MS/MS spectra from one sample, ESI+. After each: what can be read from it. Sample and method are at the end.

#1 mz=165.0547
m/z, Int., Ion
77.039, 5, C6H5+ (C3H4O3 lost)
84.961, 7, 
95.050, 8, C6H7O+ (C3H2O2 lost)
105.036, 27, 
106.037, 4, 
111.044, 7, C6H7O2+ (C3H2O lost)
121.030, 100, C7H5O2+ (C2H4O lost)
122.032, 10, 
165.054, 13, C9H9O3+ (precursor)
Which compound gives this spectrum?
Ion formula C9H9O3+; adduct and structure open. A better scan would help confirm this. (p = 0.97). tR 5.1 min.

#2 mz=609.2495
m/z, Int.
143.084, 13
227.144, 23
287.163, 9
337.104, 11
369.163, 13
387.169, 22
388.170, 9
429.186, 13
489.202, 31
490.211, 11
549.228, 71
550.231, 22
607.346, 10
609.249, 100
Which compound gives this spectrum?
Mass differences fit C2H4O2 to 549.228, C6H12O6 to 429.186. tR 5.3 min.

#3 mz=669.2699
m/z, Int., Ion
169.102, 12, 
227.142, 22, C14H20NaO+
287.165, 6, 
337.103, 9, 
353.097, 9, 
369.164, 5, 
429.185, 8, 
489.208, 17, C24H34NaO9+
549.229, 29, C24H37O14+
550.232, 8, 
609.248, 58, 
610.252, 17, 
611.254, 5, 
669.270, 100, 
What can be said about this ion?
Tentative composition C30H46NaO15+. A better scan would help confirm this. (p = 0.70). tR 5.3 min.

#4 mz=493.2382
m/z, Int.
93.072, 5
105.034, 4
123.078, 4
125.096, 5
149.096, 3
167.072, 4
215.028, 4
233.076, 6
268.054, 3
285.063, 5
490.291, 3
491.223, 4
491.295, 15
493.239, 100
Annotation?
Tentative composition C24H38NaO9+. A better scan would help confirm this. tR 5.3 min.

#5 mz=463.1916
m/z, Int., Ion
121.103, 1, C9H13+
125.096, 1, 
135.081, 1, 
145.104, 1, C11H13+
147.114, 1, 
149.060, 3, 
150.060, 1, 
161.098, 1, C11H13O+
233.076, 5, 
261.108, 2, 
347.110, 22, C16H20NaO7+
348.110, 4, 
461.284, 5, 
463.192, 100, 
Which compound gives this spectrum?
Ion C22H32NaO9+, likely [M+Na]+ of C22H32O9; structure open. A better scan would help confirm this. (p = 0.83). tR 5.3 min.

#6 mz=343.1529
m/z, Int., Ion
93.068, 6, 
105.033, 100, C7H5O+
106.036, 10, 
107.045, 5, 
109.065, 7, C7H9O+
135.081, 5, C9H11O+
147.010, 6, 
149.060, 5, C9H9O2+
163.076, 91, C10H11O2+
164.078, 14, 
191.103, 7, 
217.074, 6, 
240.229, 5, 
267.059, 5, 
What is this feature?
[M+H]+ of C20H22O5; probably Di(propylene glycol) dibenzoate, CC(COCC(C)OC(=O)c1ccccc1)OC(=O)c1ccccc1 or a near isomer. (p = 0.87). tR 5.4 min.
Ranked candidates for C20H22O5 [M+H]+: 0.29 Di(propylene glycol) dibenzoate, CC(COCC(C)OC(=O)c1ccccc1)OC(=O)c1ccccc1 | 0.15 2-(2-benzoyloxypropoxy)propyl benzoate, CC(COC(=O)c1ccccc1)OCC(C)OC(=O)c1ccccc1 | 0.11 3-(3-benzoyloxypropoxy)propyl benzoate, O=C(OCCCOCCCOC(=O)c1ccccc1)c1ccccc1 | 0.06 2-(1-benzoyloxypropan-2-yloxy)propyl benzoate, CC(COC(=O)c1ccccc1)OC(C)COC(=O)c1ccccc1 | 0.39 not listed

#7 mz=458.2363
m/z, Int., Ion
105.032, 18, 
107.086, 8, C8H11+
133.100, 12, 
149.060, 100, C9H9O2+
150.062, 10, 
151.112, 10, C10H15O+
163.075, 13, 
227.125, 8, 
233.075, 10, 
245.139, 7, C12H21O5+
253.143, 17, C14H21O4+
347.111, 8, 
365.159, 8, C19H25O7+ (C3H11NO2 lost)
455.225, 7, 
What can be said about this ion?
Ion C22H36NO9+, likely [M+NH4]+ of C22H32O9; structure open. A better scan would help confirm this. (p = 0.76). tR 5.4 min.

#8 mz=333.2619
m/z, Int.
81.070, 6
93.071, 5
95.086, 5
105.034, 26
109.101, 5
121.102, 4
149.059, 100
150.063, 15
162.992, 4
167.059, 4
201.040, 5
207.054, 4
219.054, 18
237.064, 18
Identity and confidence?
Ion formula C18H37O5+; adduct and structure open. A better scan would help confirm this. tR 5.4 min.

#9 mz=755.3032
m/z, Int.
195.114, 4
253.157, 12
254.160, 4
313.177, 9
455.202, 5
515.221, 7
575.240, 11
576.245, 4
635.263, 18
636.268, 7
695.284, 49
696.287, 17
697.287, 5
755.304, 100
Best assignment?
Mass differences fit C2H4O2 to 695.284, C6H12O6 to 575.240. tR 5.5 min.

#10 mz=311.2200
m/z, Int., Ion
93.071, 10, C7H9+
95.085, 12, C7H11+
105.033, 45, C7H5O+
107.086, 6, C8H11+
109.102, 11, C8H13+
119.051, 7, C8H7O+
123.081, 7, C8H11O+
127.112, 5, C8H15O+
131.087, 6, C10H11+
147.043, 10, C9H7O2+
149.059, 100, C9H9O2+
151.111, 5, C10H15O+
155.106, 6, 
175.113, 5, 
Which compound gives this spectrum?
Tentative composition C18H31O4+. A better scan would help confirm this. (p = 0.90). tR 5.5 min.

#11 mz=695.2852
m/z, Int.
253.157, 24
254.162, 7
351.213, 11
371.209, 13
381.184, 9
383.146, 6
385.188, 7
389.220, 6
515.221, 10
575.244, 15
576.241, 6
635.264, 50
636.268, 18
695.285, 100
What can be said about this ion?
Mass differences fit C2H4O2 to 635.264, C6H12O6 to 515.221. tR 5.5 min.

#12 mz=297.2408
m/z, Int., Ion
79.055, 13, C6H7+
81.070, 16, C6H9+
83.086, 22, C6H11+
93.071, 15, C7H9+
95.086, 22, C7H11+
105.034, 12, C7H5O+
105.070, 13, C8H9+
107.086, 27, C8H11+
109.101, 25, C8H13+
121.101, 15, C9H13+
133.064, 100, C9H9O+
135.115, 15, 
215.022, 20, 
245.068, 12, 
Which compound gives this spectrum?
Ion formula C18H33O3+; adduct and structure open. A better scan would help confirm this. (p = 0.95). tR 5.5 min.

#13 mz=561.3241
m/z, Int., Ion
125.095, 78, C8H13O+
157.085, 55, 
171.101, 50, C9H15O3+
189.111, 71, 
213.112, 46, C11H17O4+
227.126, 100, 
245.138, 38, C12H21O5+
355.211, 37, C19H31O6+
371.207, 38, C19H31O7+
373.225, 54, C19H33O7+
387.233, 38, 
401.215, 35, 
543.311, 41, 
559.320, 41, 
Best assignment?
Tentative composition C28H49O11+. A better scan would help confirm this. (p = 0.88). tR 5.5 min.

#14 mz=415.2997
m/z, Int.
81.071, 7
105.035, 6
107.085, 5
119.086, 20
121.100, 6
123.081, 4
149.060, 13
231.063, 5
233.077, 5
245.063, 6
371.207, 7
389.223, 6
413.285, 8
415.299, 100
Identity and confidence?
Tentative formulas, best first: C22H43N2O3S+ (score 0.15, explains 62%). tR 5.6 min.

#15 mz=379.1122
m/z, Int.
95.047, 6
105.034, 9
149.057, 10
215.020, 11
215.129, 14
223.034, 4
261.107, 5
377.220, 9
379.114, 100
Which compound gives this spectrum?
Tentative composition C20H20NaO6+. A better scan would help confirm this. tR 5.6 min.

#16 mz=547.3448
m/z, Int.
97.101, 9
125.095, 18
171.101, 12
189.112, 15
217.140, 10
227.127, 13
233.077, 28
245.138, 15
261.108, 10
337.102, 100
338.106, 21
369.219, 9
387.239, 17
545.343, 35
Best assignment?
Tentative composition C28H51O10+. A better scan would help confirm this. tR 5.6 min.

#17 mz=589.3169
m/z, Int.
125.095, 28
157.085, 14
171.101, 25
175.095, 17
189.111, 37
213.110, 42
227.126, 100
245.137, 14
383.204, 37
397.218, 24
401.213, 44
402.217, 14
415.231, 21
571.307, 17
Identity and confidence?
Tentative composition C29H49O12+. Another ion of the same compound would help confirm this. tR 5.6 min.

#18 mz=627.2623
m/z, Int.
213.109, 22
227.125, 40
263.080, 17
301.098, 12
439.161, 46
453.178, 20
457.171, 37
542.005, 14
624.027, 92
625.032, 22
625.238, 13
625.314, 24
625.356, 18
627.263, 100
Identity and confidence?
Unassigned. tR 5.7 min.

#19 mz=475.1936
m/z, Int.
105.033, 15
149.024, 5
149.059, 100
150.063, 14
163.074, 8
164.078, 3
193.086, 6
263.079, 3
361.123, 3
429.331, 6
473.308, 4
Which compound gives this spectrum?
Tentative composition C25H31O9+. Another ion of the same compound would help confirm this. tR 5.7 min.

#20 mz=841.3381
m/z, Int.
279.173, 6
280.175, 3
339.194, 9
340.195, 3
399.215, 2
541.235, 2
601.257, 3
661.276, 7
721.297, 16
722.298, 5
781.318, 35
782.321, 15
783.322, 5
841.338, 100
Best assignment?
Mass differences fit C2H4O2 to 781.318, C6H12O6 to 661.276. tR 5.7 min.

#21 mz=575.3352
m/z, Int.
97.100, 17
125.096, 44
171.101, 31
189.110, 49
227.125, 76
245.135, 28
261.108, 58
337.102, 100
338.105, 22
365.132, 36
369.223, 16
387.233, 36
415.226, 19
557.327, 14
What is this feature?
Mass differences fit H2O to 557.327. Fragments with one fitting formula: 97.100 C7H13+. tR 5.7 min.

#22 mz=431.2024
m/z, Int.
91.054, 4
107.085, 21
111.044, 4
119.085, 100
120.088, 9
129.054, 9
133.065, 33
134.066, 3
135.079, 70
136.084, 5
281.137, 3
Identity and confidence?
Ion formula C24H31O7+; adduct and structure open. A better scan would help confirm this. tR 5.8 min.

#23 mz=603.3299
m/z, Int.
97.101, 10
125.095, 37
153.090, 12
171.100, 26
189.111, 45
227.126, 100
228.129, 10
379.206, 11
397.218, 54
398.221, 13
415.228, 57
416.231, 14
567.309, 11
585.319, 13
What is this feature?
Tentative composition C30H49O12+. What was isolated is the M+2 isotope of that ion. tR 5.8 min.

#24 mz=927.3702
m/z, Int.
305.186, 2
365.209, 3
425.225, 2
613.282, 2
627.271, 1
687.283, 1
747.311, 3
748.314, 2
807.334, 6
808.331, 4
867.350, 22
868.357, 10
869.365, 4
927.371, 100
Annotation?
Mass differences fit C2H4O2 to 867.350, C6H12O6 to 747.311. tR 5.9 min.

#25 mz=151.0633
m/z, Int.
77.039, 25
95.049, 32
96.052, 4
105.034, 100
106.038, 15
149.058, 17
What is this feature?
Ion C6H7N4O+, likely [M+H]+ of C6H6N4O; structure open. A better scan would help confirm this. (p = 0.78). tR 6.0 min.

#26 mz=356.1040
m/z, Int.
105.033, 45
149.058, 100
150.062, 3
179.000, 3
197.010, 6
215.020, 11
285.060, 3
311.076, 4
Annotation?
Tentative formulas, best first: C16H17F3N3OS+ (score 0.89, explains 100%). Top candidate: [M+H]+ of C16H16F3N3OS. tR 6.1 min.

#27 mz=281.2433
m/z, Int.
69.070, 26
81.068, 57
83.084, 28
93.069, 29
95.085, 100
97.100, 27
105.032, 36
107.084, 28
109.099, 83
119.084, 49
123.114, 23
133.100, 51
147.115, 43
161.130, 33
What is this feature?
Fragments with one fitting formula: 83.084 C6H11+, 69.070 C5H9+. tR 6.1 min.

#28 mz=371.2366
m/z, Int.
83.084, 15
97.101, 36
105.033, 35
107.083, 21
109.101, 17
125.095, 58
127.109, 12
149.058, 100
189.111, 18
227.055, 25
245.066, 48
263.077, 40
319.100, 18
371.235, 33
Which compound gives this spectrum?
Fragments with one fitting formula: 97.101 C7H13+, 83.084 C6H11+. tR 6.2 min.

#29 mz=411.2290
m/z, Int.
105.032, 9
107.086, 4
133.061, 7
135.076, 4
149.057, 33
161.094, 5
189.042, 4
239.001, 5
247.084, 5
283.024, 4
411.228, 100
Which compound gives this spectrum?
Tentative formulas, best first: C24H31N2O4+ (score 0.47, explains 84%). tR 6.2 min.

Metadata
Source: Homo sapiens
Acquired on: maXis
Preparation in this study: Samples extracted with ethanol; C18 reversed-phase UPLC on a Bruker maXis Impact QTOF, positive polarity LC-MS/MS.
Clinical group: healthy late preterm infant
Material: oral cavity swab
Method: C18 RP-UPLC maXis Impact positive mode
